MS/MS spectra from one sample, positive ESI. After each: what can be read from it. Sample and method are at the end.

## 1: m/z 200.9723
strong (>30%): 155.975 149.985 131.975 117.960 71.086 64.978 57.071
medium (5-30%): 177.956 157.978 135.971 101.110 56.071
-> Reads as inorganic or metal-containing ion. tR 2.3 min.

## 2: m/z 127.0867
strong (>30%): 127.087 [C6H11N2O+ precursor] 85.077 [C4H9N2+ (loss of C2H2O)] 59.061 [C2H7N2+ (loss of C4H4O)]
medium (5-30%): 99.092 [C5H11N2+ (loss of CO)] 86.097 86.061 [C4H8NO+ (loss of C2H3N)] 86.036 85.040 [C3H5N2O+ (loss of C3H6)] 83.061 [C4H7N2+ (loss of C2H4O)] 69.071 [C5H9+ (loss of CH2N2O)] 69.034 [C4H5O+ (loss of C2H6N2)] 68.050 [C4H6N+ (loss of C2H5NO)] 60.045 [C2H6NO+ (loss of C4H5N)] 58.066 [C3H8N+ (loss of C3H3NO)]
-> C6H11N2O+; most likely C6H10N2O as [M+H]+. No structure assigned. tR 5.8 min.
Chance of each structure for C6H10N2O [M+H]+: 2,4-dimethyl-4,5-dihydro-1H-pyrimidin-6-one, CC1=NC(C)CC(=O)N1, p=13% | 2-methyl-1,4,5,6-tetrahydro-1,3-diazepin-7-one, CC1=NCCCC(=O)N1, p=6% | none of these, p=81%

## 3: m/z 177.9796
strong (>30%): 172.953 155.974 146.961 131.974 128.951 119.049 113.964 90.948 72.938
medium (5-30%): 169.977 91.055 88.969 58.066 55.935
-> Reads as inorganic or metal-containing ion. tR 14.3 min.

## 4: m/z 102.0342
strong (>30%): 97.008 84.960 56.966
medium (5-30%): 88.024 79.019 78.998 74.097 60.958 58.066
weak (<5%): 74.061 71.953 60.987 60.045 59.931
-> Not annotated. tR 14.7 min.

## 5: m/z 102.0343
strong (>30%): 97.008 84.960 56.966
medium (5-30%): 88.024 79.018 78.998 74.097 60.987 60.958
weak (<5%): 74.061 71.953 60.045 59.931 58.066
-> Unassigned. tR 6.7 min.

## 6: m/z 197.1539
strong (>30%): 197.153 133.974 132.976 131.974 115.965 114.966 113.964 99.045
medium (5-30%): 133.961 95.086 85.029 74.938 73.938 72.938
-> Reads as inorganic or metal-containing ion. tR 10.5 min.

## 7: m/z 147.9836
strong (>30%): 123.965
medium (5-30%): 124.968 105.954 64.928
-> Reads as inorganic or metal-containing ion. tR 13.7 min.

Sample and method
Source given for the study: Rattus norvegicus
Mass spectrometer: Q Exactive
Method: wash method
Title: ONR Primary - Stool and Plasma
MassIVE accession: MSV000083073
